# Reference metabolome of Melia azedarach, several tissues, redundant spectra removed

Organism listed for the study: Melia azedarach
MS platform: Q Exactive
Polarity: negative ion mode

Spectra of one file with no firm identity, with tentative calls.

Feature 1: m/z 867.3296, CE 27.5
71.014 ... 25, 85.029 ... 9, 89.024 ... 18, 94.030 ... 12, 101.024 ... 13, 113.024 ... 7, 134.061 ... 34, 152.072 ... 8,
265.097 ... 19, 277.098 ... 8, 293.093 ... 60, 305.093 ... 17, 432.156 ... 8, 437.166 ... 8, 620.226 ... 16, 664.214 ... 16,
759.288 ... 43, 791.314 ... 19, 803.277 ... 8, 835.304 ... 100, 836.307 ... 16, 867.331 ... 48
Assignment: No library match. No confident formula. Precursor loses CH4O to 835.304. Low-mass fragments fit 113.024 C5H5O3-, 101.024 C4H5O3-, 94.030 C5H4NO-, 89.024 C3H5O3-, 85.029 C4H5O2-, 71.014 C3H3O2-. Possible markers: 89.024 (lactate).

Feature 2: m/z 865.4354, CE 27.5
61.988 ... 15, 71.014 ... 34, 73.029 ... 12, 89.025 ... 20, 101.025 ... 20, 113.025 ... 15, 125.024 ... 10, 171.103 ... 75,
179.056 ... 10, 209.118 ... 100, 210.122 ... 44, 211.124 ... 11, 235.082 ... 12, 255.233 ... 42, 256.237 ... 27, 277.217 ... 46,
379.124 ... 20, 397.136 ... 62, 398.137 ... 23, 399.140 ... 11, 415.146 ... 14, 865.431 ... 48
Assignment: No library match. No confident formula. Low-mass fragments fit 125.024 C6H5O3-, 113.025 C5H5O3-, 101.025 C4H5O3-, 89.025 C3H5O3-, 73.029 C3H5O2-, 71.014 C3H3O2-. Possible markers: 113.025 (hexuronic acid or hexose fragment), 89.025 (lactate).

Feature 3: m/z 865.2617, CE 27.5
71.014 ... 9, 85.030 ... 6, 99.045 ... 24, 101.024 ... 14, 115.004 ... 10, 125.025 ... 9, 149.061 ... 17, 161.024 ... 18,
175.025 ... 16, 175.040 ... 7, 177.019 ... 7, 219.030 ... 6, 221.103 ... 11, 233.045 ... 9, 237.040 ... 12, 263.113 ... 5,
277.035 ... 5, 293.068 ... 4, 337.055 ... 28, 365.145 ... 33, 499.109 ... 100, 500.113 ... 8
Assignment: Ion formula probably C36H49O24-.
Assigned peaks: 499.109 C21H23O14- | 293.068 C14H13O7- | 263.113 C11H19O7- | 237.040 C11H9O6- | 233.045 C12H9O5- | 221.103 C9H17O6- | 219.030 C11H7O5- | 177.019 C9H5O4- | 175.040 C10H7O3- | 175.025 C6H7O6- | 161.024 C9H5O3- | 149.061 C9H9O2- | 125.025 C6H5O3- | 115.004 C4H3O4- | 101.024 C4H5O3- | 99.045 C5H7O2- | 85.030 C4H5O2- | 71.014 C3H3O2-

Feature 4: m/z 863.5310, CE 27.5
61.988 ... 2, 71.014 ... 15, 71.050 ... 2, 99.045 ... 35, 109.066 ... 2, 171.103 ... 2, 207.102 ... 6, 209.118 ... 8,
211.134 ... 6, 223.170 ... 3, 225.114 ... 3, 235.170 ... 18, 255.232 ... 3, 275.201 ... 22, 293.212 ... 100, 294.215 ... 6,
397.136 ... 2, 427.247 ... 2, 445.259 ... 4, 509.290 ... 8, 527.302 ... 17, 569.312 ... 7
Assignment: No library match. No confident formula. Low-mass fragments fit 99.045 C5H7O2-, 71.014 C3H3O2-.

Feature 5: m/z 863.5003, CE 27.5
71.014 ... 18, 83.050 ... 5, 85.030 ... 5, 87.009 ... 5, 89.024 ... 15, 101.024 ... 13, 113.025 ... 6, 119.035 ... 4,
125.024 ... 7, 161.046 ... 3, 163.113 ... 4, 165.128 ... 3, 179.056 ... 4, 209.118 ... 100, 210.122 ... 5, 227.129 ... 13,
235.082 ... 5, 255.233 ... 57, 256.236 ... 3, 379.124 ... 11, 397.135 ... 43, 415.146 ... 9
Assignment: Ion formula probably C43H75O17-.
Assigned peaks: 415.146 C15H27O13- | 255.233 C16H31O2- | 235.082 C9H15O7- | 227.129 C12H19O4- | 209.118 C12H17O3- | 163.113 C11H15O- | 125.024 C6H5O3- | 119.035 C4H7O4- | 113.025 C5H5O3- | 101.024 C4H5O3- | 89.024 C3H5O3- | 87.009 C3H3O3- | 85.030 C4H5O2- | 83.050 C5H7O- | 71.014 C3H3O2-

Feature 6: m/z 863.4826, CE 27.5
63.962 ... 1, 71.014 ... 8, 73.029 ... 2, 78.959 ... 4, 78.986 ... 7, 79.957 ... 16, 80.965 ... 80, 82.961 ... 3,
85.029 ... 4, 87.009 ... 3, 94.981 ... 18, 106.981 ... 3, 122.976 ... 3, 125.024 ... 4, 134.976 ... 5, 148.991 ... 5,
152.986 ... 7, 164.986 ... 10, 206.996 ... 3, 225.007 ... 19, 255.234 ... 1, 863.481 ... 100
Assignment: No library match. No confident formula. Low-mass fragments fit 125.024 C6H5O3-, 71.014 C3H3O2-.

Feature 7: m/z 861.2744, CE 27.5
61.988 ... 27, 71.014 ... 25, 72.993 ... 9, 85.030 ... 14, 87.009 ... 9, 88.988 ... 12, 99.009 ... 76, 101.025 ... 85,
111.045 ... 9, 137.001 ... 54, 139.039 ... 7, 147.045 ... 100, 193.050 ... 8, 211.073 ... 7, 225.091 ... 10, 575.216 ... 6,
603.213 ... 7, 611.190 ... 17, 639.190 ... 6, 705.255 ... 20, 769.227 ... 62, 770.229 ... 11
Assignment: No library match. No confident formula. Low-mass fragments fit 111.045 C6H7O2-, 101.025 C4H5O3-, 99.009 C4H3O3-, 87.009 C3H3O3-, 85.030 C4H5O2-, 72.993 C2HO3-, 71.014 C3H3O2-.

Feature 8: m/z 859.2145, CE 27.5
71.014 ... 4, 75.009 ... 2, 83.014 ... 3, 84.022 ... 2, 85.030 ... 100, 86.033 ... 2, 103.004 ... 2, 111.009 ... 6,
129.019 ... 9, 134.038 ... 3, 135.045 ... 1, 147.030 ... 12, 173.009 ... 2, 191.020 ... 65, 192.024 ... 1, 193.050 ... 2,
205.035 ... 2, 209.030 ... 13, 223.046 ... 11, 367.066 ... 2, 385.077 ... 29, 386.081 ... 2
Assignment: Ion formula probably C36H43O24-.
Assigned peaks: 385.077 C16H17O11- | 223.046 C7H11O8- | 209.030 C6H9O8- | 191.020 C6H7O7- | 147.030 C5H7O5- | 129.019 C5H5O4- | 111.009 C5H3O3- | 85.030 C4H5O2-

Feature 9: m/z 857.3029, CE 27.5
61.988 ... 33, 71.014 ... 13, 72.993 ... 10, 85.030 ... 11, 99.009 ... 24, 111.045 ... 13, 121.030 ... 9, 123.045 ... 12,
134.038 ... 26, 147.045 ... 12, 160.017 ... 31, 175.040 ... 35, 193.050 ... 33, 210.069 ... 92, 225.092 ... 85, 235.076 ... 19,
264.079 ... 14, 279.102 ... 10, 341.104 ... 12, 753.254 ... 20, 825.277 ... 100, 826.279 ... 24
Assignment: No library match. No confident formula. Low-mass fragments fit 123.045 C7H7O2-, 111.045 C6H7O2-, 99.009 C4H3O3-, 85.030 C4H5O2-, 72.993 C2HO3-, 71.014 C3H3O2-.

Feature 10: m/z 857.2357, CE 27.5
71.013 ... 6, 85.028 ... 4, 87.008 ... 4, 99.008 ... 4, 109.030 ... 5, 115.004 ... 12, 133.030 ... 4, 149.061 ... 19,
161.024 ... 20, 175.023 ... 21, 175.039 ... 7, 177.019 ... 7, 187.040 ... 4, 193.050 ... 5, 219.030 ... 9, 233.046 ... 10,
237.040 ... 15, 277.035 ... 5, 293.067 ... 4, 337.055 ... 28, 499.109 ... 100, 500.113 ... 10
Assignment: Ion formula probably C37H45O23-.
Assigned peaks: 499.109 C21H23O14- | 277.035 C13H9O7- | 237.040 C11H9O6- | 233.046 C12H9O5- | 219.030 C11H7O5- | 193.050 C10H9O4- | 177.019 C9H5O4- | 161.024 C9H5O3- | 149.061 C9H9O2- | 133.030 C8H5O2- | 115.004 C4H3O4- | 109.030 C6H5O2-

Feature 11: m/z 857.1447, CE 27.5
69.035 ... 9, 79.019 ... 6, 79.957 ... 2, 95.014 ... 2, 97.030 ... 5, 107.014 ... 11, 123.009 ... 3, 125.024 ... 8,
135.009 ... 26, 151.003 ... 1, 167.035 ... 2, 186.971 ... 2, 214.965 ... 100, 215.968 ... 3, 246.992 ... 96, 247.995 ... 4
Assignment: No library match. No confident formula. Low-mass fragments fit 125.024 C6H5O3-, 97.030 C5H5O2-, 79.019 C5H3O-, 69.035 C4H5O-.

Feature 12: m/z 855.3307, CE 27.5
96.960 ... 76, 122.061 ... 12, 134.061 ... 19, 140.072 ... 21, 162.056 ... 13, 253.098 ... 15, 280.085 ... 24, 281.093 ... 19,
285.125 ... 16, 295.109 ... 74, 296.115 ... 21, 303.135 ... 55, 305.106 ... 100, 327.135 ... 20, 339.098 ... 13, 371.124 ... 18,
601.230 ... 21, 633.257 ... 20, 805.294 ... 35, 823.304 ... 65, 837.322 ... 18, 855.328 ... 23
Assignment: Ion formula probably C41H51N4O16-.
Assigned peaks: 855.328 C41H51N4O16- (precursor) | 837.322 C41H49N4O15- (H2O lost) | 823.304 C40H47N4O15- (CH4O lost) | 805.294 C40H45N4O14- (CH6O2 lost) | 601.230 C31H37O12- | 371.124 C16H21NO9-• | 339.098 C15H17NO8-• | 296.115 C14H18NO6- | 295.109 C17H15N2O3- | 285.125 C16H17N2O3- | 281.093 C16H13N2O3- | 253.098 C15H13N2O2- | 162.056 C9H8NO2- | 140.072 C7H10NO2- | 134.061 C8H8NO- | 122.061 C7H8NO-

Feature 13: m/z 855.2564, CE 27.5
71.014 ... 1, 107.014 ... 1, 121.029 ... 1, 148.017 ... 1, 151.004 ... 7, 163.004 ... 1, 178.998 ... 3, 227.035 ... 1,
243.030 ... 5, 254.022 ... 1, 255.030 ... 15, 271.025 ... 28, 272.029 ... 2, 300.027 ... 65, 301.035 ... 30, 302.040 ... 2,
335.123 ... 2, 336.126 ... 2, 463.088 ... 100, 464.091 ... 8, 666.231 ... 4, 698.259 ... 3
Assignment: Ion C38H47O22-, likely [M-H]- of C38H48O22; structure open.
Assigned peaks: 463.088 C21H19O12- | 243.030 C13H7O5-

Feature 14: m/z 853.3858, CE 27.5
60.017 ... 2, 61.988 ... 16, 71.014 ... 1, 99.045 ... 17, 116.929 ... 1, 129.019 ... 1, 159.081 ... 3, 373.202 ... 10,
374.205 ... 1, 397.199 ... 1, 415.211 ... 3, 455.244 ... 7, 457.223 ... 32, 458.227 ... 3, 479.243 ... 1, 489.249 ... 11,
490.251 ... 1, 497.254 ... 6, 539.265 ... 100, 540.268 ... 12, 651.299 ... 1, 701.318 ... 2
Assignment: Ion formula probably C42H61O18-.
Assigned peaks: 539.265 C31H39O8- | 497.254 C29H37O7- | 455.244 C27H35O6- | 373.202 C22H29O5- | 99.045 C5H7O2-

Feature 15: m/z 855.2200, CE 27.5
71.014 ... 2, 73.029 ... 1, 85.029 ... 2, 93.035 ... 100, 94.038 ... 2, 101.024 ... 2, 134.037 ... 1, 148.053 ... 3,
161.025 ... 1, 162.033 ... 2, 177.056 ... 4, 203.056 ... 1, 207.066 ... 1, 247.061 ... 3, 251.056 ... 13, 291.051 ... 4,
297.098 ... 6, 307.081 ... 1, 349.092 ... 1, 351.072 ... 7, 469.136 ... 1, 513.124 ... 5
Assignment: Ion formula probably C37H43O23-.
Assigned peaks: 351.072 C16H15O9- | 297.098 C14H17O7- | 291.051 C14H11O7- | 251.056 C12H11O6- | 93.035 C6H5O-
